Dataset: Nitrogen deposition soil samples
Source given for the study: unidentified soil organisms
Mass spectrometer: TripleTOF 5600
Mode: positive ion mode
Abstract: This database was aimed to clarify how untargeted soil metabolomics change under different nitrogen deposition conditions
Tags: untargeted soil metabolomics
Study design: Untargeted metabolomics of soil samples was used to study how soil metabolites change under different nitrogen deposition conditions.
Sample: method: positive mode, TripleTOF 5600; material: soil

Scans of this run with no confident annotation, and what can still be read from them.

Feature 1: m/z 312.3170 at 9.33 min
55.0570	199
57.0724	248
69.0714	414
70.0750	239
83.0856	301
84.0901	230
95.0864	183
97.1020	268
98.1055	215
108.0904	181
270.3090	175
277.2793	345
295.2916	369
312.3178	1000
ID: Precursor loses NH3 to 295.2916, H2O + NH3 to 277.2793. By mass alone: 97.1020 C7H13+, 95.0864 C7H11+, 83.0856 C6H11+.

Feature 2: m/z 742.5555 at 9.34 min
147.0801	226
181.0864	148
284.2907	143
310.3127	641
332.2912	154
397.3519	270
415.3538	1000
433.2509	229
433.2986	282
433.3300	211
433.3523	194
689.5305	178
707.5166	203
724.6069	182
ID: Precursor loses H2O + NH3 to 707.5166.

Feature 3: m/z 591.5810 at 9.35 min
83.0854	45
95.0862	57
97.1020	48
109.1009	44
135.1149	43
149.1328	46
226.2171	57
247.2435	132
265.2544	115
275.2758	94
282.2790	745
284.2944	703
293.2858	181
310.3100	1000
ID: Ion formula probably C38H75N2O2+.

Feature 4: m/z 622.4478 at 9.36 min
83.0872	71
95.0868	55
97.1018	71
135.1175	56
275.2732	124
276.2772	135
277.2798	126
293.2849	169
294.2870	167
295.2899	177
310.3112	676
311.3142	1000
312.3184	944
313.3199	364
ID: By mass alone: 135.1175 C10H15+, 97.1018 C7H13+, 95.0868 C7H11+.

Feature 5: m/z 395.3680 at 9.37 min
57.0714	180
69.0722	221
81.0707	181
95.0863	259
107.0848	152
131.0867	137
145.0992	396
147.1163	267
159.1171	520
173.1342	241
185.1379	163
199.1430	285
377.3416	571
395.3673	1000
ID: The ion is C29H47+. This scan alone may not settle the call.

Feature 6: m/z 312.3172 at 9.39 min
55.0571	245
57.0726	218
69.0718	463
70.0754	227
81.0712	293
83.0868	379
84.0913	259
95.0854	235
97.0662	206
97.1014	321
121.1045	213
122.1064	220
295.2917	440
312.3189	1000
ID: Precursor loses NH3 to 295.2917. By mass alone: 97.1014 C7H13+, 97.0662 C6H9O+, 95.0854 C7H11+, 83.0868 C6H11+, 81.0712 C6H9+.

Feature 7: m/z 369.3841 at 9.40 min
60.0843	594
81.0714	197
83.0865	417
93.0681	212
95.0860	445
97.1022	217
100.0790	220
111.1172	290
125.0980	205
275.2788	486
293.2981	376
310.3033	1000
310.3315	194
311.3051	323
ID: Ion formula probably C23H49N2O+. Some main peaks are unassigned, so the spectrum may be mixed.

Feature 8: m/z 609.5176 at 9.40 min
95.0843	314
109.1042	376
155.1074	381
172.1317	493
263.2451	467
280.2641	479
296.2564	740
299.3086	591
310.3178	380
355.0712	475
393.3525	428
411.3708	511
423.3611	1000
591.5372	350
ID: No annotation.

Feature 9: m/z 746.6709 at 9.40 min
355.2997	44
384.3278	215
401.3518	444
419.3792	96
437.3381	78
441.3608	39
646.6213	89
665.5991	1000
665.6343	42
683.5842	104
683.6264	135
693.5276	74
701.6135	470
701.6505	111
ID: Precursor loses CH3NO to 701.6505, C2H7N to 701.6135.

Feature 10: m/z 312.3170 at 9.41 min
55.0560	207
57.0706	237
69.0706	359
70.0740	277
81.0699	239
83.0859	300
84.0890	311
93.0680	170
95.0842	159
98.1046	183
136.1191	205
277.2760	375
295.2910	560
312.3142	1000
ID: Precursor loses NH3 to 295.2910. By mass alone: 83.0859 C6H11+, 81.0699 C6H9+, 69.0706 C5H9+, 57.0706 C4H9+.

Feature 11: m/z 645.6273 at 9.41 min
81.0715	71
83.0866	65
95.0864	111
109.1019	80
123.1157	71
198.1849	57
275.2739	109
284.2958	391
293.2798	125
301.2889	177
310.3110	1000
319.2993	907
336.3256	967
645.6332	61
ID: Tentatively N-[6-[[(Z)-octadec-9-enoyl]amino]hexyl]octadec-9-enamide, CCCCCCCCC=CCCCCCCCC(=O)NCCCCCCNC(=O)CCCCCCCC=CCCCCCCCC or a related isomer (C42H80N2O2, [M+H]+). This scan alone may not settle the call.
Structure candidates for C42H80N2O2 [M+H]+, most likely first: N-[6-[[(Z)-octadec-9-enoyl]amino]hexyl]octadec-9-enamide, CCCCCCCCC=CCCCCCCCC(=O)NCCCCCCNC(=O)CCCCCCCC=CCCCCCCCC: 67% | other: 33%

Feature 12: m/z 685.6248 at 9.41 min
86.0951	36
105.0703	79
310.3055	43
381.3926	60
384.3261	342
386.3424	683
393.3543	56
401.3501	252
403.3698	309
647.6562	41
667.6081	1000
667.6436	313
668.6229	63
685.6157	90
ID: C44H81N2O3+; most likely C44H80N2O3 as [M+H]+. No structure assigned. Class: Fatty Acyls.
Structure candidates for C44H80N2O3 [M+H]+, most likely first: CCCCCCCCCCCCCCCCCC(=O)NCc1cccc(CNC(=O)CCCCCCCCCCC(O)CCCCCC)c1: 23% | CCCCCCCCCCCCCCCCCC(=O)NCc1cccc(CNC(=O)CCCCCCCCCCCCCCCCCO)c1 (in silico): 3% | other: 74%

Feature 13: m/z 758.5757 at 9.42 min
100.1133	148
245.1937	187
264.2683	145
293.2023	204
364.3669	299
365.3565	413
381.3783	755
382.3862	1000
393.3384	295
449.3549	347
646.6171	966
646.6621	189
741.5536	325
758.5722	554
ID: Precursor loses NH3 to 741.5536. By mass alone: 100.1133 C6H14N+.

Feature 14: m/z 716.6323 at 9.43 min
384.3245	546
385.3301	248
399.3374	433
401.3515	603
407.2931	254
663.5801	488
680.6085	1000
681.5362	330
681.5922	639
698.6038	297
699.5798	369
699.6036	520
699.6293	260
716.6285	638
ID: Precursor loses NH3 to 699.6036, H2O + NH3 to 681.5922, 2 H2O to 680.6085. Candidate ion formulas, none certain: C42H87NO5P+ (68% of fragment height); C44H82N3O4+ (68% of fragment height).

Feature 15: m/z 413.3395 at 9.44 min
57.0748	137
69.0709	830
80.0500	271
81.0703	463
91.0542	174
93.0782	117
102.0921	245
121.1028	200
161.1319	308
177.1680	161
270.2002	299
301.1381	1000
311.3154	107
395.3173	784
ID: The ion is C28H45O2+. This scan alone may not settle the call.

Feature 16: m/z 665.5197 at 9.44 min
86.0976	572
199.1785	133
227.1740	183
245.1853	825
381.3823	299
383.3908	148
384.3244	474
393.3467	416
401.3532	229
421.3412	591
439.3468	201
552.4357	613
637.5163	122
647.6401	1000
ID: C37H69N4O6+; most likely C37H68N4O6 as [M+H]+. No structure assigned.

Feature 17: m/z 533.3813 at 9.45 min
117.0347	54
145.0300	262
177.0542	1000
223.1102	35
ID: [M+H]+ of C32H52O6; probably COc1cc(C=CC(=O)OCCCCCCCCCCCCCCCCCCCCCC(=O)O)ccc1O or a near isomer. Class: Cinnamic acids and derivatives.
Structure candidates for C32H52O6 [M+H]+, most likely first: COc1cc(C=CC(=O)OCCCCCCCCCCCCCCCCCCCCCC(=O)O)ccc1O: 71% | other: 29%

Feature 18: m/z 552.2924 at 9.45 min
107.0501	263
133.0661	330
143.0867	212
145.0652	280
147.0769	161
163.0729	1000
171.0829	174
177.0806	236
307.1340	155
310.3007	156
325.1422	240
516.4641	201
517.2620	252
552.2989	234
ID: Ion formula probably C32H42NO7+. This scan alone may not settle the call.

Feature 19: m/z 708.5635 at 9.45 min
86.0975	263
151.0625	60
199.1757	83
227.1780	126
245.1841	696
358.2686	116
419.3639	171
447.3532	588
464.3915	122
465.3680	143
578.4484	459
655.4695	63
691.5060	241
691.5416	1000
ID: Precursor loses NH3 to 691.5416. By mass alone: 86.0975 C5H12N+. Commonly read as 86.0975 (leucine or isoleucine immonium), though other structures fit.

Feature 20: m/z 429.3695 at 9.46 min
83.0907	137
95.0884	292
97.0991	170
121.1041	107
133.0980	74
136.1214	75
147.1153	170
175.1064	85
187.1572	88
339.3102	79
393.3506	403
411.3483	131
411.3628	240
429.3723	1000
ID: Precursor loses 2 H2O to 393.3506. Ion formula probably C29H49O2+. This scan alone may not settle the call.

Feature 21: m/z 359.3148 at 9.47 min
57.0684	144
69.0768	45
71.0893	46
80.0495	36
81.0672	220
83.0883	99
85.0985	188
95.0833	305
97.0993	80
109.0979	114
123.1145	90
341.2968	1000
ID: The ion is C21H43O4+. This scan alone may not settle the call. Some main peaks are unassigned, so the spectrum may be mixed.

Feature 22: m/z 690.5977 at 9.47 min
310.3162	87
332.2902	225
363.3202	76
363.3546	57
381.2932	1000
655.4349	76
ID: The ion is C41H81NNaO5+. This ion alone may not settle the call. Some main peaks are unassigned, so the spectrum may be mixed.

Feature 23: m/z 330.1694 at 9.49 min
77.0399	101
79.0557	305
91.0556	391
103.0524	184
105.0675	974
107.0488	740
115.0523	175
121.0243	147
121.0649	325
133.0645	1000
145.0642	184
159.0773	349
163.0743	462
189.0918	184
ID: Tentatively c1cc(OCC2CO2)ccc1Cc1ccc(OCC2CO2)cc1 or a related isomer (C19H20O4, [M+NH4]+). Class: Benzene and substituted derivatives.
Structure candidates for C19H20O4 [M+NH4]+, most likely first: c1cc(OCC2CO2)ccc1Cc1ccc(OCC2CO2)cc1: 30% | c1ccc(OCC2CO2)c(Cc2ccccc2OCC2CO2)c1: 12% | c1ccc(OCC2CO2)c(Cc2ccc(OCC3CO3)cc2)c1: 7% | other: 51%

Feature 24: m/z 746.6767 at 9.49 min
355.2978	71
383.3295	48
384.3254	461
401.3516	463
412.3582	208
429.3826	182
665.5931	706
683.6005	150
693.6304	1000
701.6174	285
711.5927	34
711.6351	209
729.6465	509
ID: Precursor loses NH3 to 729.6465, H2O + NH3 to 711.6351, C2H7N to 701.6174. Ion formula probably C46H88N3O4+. This ion alone may not settle the call.

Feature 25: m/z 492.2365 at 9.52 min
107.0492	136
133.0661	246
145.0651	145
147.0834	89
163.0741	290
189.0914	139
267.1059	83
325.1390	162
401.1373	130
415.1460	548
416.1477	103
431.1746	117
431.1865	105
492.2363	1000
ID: The ion is C29H34NO6+. This scan alone may not settle the call.

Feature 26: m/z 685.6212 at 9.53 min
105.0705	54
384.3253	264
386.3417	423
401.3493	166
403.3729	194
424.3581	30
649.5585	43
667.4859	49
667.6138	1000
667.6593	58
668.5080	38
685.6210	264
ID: Precursor loses H2O to 667.6138. C44H81N2O3+; most likely C44H80N2O3 as [M+H]+. No structure assigned. Class: Fatty Acyls.
Structure candidates for C44H80N2O3 [M+H]+, most likely first: CCCCCCCCCCCCCCCCCC(=O)NCc1cccc(CNC(=O)CCCCCCCCCCC(O)CCCCCC)c1: 23% | CCCCCCCCCCCCCCCCCC(=O)NCc1cccc(CNC(=O)CCCCCCCCCCCCCCCCCO)c1 (in silico): 3% | other: 74%

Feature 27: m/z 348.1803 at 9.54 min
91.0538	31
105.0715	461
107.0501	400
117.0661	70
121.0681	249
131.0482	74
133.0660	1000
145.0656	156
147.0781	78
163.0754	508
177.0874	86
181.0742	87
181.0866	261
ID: C19H26NO5+; most likely C19H22O5 as [M+NH4]+. No structure assigned.
Structure candidates for C19H22O5 [M+NH4]+, most likely first: OCC(O)COc1ccc(Cc2ccc(OCC3CO3)cc2)cc1: 14% | OCC(O)COc1ccccc1Cc1ccccc1OCC1CO1: 6% | OCC(O)COc1ccccc1Cc1ccc(OCC2CO2)cc1: 5% | other: 75%

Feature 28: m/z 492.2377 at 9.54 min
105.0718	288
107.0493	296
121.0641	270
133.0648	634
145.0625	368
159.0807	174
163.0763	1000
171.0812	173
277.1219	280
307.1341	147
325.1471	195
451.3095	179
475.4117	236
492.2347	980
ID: C29H34NO6+; most likely C29H30O6 as [M+NH4]+. No structure assigned.
Structure candidates for C29H30O6 [M+NH4]+, most likely first: c1ccc(OCC2CO2)c(Cc2cccc(Cc3ccccc3OCC3CO3)c2OCC2CO2)c1: 9% | CC(c1ccc(OCC2CO2)cc1)(c1ccc(OCC2CO2)cc1)c1ccc(OCC2CO2)cc1: 6% | c1cc(OCC2CO2)ccc1Cc1ccc(Cc2ccc(OCC3CO3)cc2)c(OCC2CO2)c1: 4% | other: 81%

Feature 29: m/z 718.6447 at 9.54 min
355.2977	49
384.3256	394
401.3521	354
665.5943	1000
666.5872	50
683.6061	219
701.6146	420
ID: Precursor loses NH3 to 701.6146, H2O + NH3 to 683.6061. C44H84N3O4+; most likely C44H80N2O4 as [M+NH4]+. No structure assigned.
Structure candidates for C44H80N2O4 [M+NH4]+, most likely first: CCCCCCC(O)CCCCCCCCCCC(=O)NCc1cccc(CNC(=O)CCCCCCCCCCC(O)CCCCCC)c1: 30% | CCCCCCC(O)CCCCCCCCCCC(=O)NCc1ccc(CNC(=O)CCCCCCCCCCC(O)CCCCCC)cc1: 8% | other: 62%
